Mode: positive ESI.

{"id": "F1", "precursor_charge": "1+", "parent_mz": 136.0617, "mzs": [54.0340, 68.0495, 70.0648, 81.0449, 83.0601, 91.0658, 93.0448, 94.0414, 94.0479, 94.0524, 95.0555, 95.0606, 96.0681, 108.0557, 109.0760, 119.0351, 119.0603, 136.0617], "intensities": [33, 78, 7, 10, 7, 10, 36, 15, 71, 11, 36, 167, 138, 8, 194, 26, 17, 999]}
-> Composition C5H6N5+; not identified further. Observed at 1.0 min.

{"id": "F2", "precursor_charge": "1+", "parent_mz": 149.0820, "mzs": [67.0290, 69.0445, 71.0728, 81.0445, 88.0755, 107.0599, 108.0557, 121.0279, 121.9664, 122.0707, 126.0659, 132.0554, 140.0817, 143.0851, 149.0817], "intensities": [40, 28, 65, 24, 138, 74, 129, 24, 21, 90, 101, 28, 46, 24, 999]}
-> Composition C7H9N4+; not identified further. Observed at 1.0 min.

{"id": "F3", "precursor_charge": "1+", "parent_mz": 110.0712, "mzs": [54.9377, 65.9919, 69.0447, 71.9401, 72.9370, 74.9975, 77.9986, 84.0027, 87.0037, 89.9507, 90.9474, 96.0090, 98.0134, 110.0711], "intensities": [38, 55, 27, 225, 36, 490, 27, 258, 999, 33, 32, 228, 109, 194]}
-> Ion formula probably C5H8N3+. This scan alone may not settle the call. Some main peaks are unassigned, so the spectrum may be mixed. Observed at 1.0 min.

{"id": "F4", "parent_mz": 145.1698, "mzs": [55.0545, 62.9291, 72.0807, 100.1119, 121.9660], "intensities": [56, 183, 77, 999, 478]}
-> Ion formula probably C8H21N2+. Likely class: Organonitrogen compounds. Estimated probability 0.71. Observed at 1.0 min.
Possible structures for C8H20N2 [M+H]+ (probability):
  1-N,1-N,3-N,3-N-tetramethylbutane-1,3-diamine, CC(CCN(C)C)N(C)C (0.10)
  N',N'-dimethylhexane-1,6-diamine, CN(C)CCCCCCN (0.07)
  N,N'-diethylbutane-1,4-diamine, CCNCCCCNCC (0.04)
  not listed (0.79)
Annotated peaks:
  m/z 55.0545 C4H7+
  m/z 72.0807 C4H10N+
  m/z 100.1119 C6H14N+

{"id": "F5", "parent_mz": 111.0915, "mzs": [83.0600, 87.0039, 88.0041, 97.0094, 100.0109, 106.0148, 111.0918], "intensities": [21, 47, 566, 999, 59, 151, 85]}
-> Composition C6H11N2+; not identified further. This scan alone may not settle the call. Some main peaks are unassigned, so the spectrum may be mixed. Observed at 1.0 min.

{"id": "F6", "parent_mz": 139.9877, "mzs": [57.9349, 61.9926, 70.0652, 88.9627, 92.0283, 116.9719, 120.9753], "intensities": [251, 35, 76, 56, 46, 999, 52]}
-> Likely inorganic or metal-containing ion. This scan alone may not settle the call. Estimated probability 0.78. Observed at 1.0 min.

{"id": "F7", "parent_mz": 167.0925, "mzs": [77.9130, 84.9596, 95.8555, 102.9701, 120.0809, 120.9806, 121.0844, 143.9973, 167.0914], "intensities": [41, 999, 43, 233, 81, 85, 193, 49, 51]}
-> Ion formula probably C7H11N4O+. This scan alone may not settle the call. Some main peaks are unassigned, so the spectrum may be mixed. Observed at 1.0 min.

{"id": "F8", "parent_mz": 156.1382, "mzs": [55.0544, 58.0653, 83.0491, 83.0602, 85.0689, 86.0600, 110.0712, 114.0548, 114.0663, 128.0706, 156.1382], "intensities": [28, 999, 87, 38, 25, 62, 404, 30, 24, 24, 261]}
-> [M+H]+ of C9H17NO, probably Triacetonamine, CC1(C)CC(=O)CC(C)(C)N1. Likely class: Piperidines. Estimated probability 0.84. Observed at 1.1 min.
Possible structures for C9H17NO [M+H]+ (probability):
  Triacetonamine, CC1(C)CC(=O)CC(C)(C)N1 (0.84)
  not listed (0.16)
Annotated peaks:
  m/z 58.0653 C3H8N+
  m/z 83.0491 C5H7O+
  m/z 86.0600 C4H8NO+
  m/z 156.1382 C9H18NO+ precursor

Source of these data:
Species: Mus musculus
Instrument: Q Exactive
This injection: material: blood serum; extract: 70% methanol; genotype: Baat knockout
Dataset: BAAT knockout mouse metabolome
